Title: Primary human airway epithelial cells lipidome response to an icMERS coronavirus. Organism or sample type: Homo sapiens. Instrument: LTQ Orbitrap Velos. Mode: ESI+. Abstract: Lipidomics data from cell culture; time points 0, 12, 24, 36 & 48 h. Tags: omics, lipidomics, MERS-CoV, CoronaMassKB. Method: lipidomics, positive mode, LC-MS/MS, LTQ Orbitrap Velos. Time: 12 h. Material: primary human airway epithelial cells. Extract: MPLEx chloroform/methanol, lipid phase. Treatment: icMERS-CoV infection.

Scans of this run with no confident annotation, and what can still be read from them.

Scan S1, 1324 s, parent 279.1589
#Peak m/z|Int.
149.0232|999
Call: C16H23O4+; most likely C16H22O4 as [M+H]+. No structure assigned. Class: Benzene and substituted derivatives.
Fragment ions: 149.0232: C8H5O3+
Candidates for C16H22O4 [M+H]+, with the chance of each: Dibutyl phthalate, CCCCOC(=O)c1ccccc1C(=O)OCCCC (0.30); Diisobutyl phthalate, CC(C)COC(=O)c1ccccc1C(=O)OCC(C)C (0.07); MEHP, CCCCC(CC)COC(=O)c1ccccc1C(=O)O (0.05); something else (0.58)

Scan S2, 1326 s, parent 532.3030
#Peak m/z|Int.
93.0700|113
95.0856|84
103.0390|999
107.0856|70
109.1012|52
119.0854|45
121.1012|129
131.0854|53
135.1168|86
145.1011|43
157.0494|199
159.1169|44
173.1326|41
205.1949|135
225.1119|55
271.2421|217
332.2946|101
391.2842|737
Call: C26H47NO8P+; most likely C26H46NO8P as [M+H]+. No structure assigned. Class: Glycerophospholipids.
Fragment ions: 391.2842: C24H39O4+; 332.2946: C22H38NO+; 271.2421: C20H31+; 225.1119: C12H17O4+; 205.1949: C15H25+; 173.1326: C13H17+; 159.1169: C12H15+; 157.0494: C7H9O4+; 145.1011: C11H13+; 135.1168: C10H15+; 131.0854: C10H11+; 121.1012: C9H13+; 119.0854: C9H11+; 109.1012: C8H13+; 107.0856: C8H11+; 103.0390: C4H7O3+; 95.0856: C7H11+; 93.0700: C7H9+

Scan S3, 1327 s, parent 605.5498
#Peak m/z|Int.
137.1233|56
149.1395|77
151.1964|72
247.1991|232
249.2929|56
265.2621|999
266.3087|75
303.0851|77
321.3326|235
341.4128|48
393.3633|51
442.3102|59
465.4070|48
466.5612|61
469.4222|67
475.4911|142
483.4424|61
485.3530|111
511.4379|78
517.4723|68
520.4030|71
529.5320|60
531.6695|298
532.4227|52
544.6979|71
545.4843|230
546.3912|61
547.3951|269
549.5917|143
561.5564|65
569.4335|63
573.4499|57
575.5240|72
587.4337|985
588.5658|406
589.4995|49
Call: Composition C39H73O4+; not identified further. A better scan would help confirm this.

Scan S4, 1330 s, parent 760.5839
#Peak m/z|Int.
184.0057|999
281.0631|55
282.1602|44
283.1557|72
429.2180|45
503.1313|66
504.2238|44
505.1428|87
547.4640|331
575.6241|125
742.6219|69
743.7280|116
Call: Ion formula probably C42H83NO8P+. A better scan would help confirm this.

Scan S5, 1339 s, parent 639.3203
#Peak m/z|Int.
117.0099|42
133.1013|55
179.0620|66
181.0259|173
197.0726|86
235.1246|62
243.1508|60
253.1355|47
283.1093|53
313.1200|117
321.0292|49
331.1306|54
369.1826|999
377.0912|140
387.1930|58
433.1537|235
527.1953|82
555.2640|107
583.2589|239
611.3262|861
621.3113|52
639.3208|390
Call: Losses from the precursor: CO to 611.3262, C4H8 to 583.2589. Low-mass fragments fit 133.1013 C10H13+. Ranked ion formulas (unconfirmed): C33H53O8P2+, score 0.48. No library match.

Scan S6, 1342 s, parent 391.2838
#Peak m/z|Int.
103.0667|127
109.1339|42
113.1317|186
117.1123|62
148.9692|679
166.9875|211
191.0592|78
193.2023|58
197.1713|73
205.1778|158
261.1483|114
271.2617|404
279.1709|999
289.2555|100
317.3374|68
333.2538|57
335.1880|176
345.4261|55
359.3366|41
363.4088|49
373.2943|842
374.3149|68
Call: Composition C24H39O4+; not identified further. A better scan would help confirm this. Much of the strong signal is not assigned to this ion.

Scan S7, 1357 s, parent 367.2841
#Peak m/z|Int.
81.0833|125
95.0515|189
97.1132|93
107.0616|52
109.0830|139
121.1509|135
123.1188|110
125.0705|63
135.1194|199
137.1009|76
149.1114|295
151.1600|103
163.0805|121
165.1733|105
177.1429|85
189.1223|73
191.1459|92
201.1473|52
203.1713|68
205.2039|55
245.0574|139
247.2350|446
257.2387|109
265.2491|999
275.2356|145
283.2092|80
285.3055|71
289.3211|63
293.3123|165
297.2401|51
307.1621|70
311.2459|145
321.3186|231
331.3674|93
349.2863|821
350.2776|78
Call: Composition C22H39O4+; not identified further. A better scan would help confirm this. Much of the strong signal is not assigned to this ion.

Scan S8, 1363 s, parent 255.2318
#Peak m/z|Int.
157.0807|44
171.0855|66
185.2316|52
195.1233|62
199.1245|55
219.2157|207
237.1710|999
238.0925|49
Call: Composition C16H31O2+; not identified further. A better scan would help confirm this. Much of the strong signal is not assigned to this ion.

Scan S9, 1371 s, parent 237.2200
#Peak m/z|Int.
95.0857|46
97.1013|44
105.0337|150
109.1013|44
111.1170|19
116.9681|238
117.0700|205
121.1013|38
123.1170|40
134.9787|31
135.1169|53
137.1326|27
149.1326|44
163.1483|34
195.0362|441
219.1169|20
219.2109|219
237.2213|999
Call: Composition C16H29O+; not identified further.

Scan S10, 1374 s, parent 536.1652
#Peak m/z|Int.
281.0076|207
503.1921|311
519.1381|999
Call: Reads as siloxane background ion. A better scan would help confirm this.

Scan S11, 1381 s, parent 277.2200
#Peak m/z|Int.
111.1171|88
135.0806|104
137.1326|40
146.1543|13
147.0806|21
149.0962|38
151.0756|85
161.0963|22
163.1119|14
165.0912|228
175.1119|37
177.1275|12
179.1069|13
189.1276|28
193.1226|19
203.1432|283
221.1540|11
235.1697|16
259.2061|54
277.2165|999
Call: No formula scored well. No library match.

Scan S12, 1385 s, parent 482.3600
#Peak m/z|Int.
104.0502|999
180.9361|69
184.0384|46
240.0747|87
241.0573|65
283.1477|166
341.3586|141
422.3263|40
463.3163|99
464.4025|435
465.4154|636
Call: Composition C24H53NO6P+; not identified further. A better scan would help confirm this.

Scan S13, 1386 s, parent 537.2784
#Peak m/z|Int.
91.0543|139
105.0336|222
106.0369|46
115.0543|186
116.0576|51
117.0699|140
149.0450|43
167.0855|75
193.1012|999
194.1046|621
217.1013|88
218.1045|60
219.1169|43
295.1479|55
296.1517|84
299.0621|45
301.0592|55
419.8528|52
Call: Low-mass fragments fit 117.0699 C9H9+, 115.0543 C9H7+, 91.0543 C7H7+. No formula scored well. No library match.

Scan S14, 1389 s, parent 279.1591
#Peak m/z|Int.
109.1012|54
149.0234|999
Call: C16H23O4+; most likely C16H22O4 as [M+H]+. No structure assigned. Class: Benzene and substituted derivatives.
Fragment ions: 149.0234: C8H5O3+; 109.1012: C8H13+
Candidates for C16H22O4 [M+H]+, with the chance of each: Dibutyl phthalate, CCCCOC(=O)c1ccccc1C(=O)OCCCC (0.30); Diisobutyl phthalate, CC(C)COC(=O)c1ccccc1C(=O)OCC(C)C (0.07); MEHP, CCCCC(CC)COC(=O)c1ccccc1C(=O)O (0.05); something else (0.58)

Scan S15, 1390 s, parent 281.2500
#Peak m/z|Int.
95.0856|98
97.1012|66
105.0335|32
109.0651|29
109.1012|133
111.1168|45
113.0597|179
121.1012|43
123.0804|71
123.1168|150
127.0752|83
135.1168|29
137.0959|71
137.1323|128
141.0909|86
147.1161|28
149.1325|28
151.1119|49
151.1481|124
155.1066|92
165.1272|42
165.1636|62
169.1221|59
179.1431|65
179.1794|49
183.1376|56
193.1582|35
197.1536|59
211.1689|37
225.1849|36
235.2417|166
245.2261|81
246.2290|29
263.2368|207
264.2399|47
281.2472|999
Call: Ion formula probably C18H33O2+.
Fragment ions: 281.2472: precursor; 263.2368: C18H31O+ loss of H2O; 245.2261: C18H29+ loss of 2 H2O; 235.2417: C17H31+ loss of CH2O2; 225.1849: C14H25O2+ loss of C4H8; 211.1689: C13H23O2+ loss of C5H10; 197.1536: C12H21O2+ loss of C6H12; 193.1582: C13H21O+ loss of C5H12O; 183.1376: C11H19O2+ loss of C7H14; 179.1794: C13H23+; 179.1431: C12H19O+; 169.1221: C10H17O2+; 165.1636: C12H21+; 165.1272: C11H17O+; 155.1066: C9H15O2+; 151.1481: C11H19+; 151.1119: C10H15O+; 149.1325: C11H17+; 147.1161: C11H15+; 141.0909: C8H13O2+; 137.1323: C10H17+; 137.0959: C9H13O+; 135.1168: C10H15+; 127.0752: C7H11O2+; 123.1168: C9H15+; 123.0804: C8H11O+; 121.1012: C9H13+; 113.0597: C6H9O2+; 111.1168: C8H15+; 109.1012: C8H13+; 109.0651: C7H9O+; 97.1012: C7H13+; 95.0856: C7H11+
